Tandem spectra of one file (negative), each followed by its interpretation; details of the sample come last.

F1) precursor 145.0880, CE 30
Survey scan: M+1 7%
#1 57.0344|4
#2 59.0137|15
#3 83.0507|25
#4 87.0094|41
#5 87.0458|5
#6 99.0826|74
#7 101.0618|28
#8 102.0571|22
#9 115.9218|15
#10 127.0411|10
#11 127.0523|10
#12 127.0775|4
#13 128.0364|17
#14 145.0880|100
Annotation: Best ion formula, uncertain: C7H13O3-. Observed at 120 s.
Peak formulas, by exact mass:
  57.0344 = C3H5O-
  59.0137 = C2H3O2-
  83.0507 = C5H7O-
  87.0094 = C3H3O3-
  87.0458 = C4H7O2-
  99.0826 = C6H11O-
  101.0618 = C5H9O2-
  127.0775 = C7H11O2-
  145.0880 = C7H13O3- precursor

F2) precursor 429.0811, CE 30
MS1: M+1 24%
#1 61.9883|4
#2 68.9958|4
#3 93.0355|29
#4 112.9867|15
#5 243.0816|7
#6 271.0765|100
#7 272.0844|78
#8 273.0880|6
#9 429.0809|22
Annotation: Tentatively O=C1C=CC(=C(c2ccc(O)cc2)c2ccccc2S(=O)(=O)Oc2ccccc2)C=C1 or a related isomer (C25H18O5S, [M-H]-). Observed at 117 s.
Possible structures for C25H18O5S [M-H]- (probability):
  O=C1C=CC(=C(c2ccc(O)cc2)c2ccccc2S(=O)(=O)Oc2ccccc2)C=C1, p=0.42
  O=S1(=O)OC(c2ccc(O)cc2)(c2ccc(O)cc2)c2cccc(-c3ccccc3)c21 (in silico), p=0.03
  O=S(=O)(O)c1ccc2c(c1)C(c1ccc(O)cc1)(c1ccc(O)cc1)c1ccccc1-2 (in silico), p=0.03
  something else, p=0.52
Peak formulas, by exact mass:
  93.0355 = C6H5O-
  243.0816 = C18H11O-
  271.0765 = C19H11O2-
  272.0844 = C19H12O2-•
  429.0809 = C25H17O5S- precursor

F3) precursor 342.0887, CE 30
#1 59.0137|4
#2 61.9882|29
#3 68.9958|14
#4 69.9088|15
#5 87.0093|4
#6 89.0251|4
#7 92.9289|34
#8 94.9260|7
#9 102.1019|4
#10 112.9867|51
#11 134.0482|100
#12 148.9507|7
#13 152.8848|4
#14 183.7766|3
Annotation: Composition C12H16N5O5S-; not identified further. A better scan would help confirm this. Observed at 119 s.

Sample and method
Organism: Homo sapiens
Acquired on: Thermo Q Exactive Orbitrap
Extract: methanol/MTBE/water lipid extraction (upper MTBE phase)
Strain: MiaPaCa-2
Material: pancreatic cancer cells
Sample metadata: chromatography: Reversed phase; Cadenza CD-C18 HPLC column (3.0 μm) 2.0 mm i.d. x 150 mm length (Imtakt, CD025)
Project: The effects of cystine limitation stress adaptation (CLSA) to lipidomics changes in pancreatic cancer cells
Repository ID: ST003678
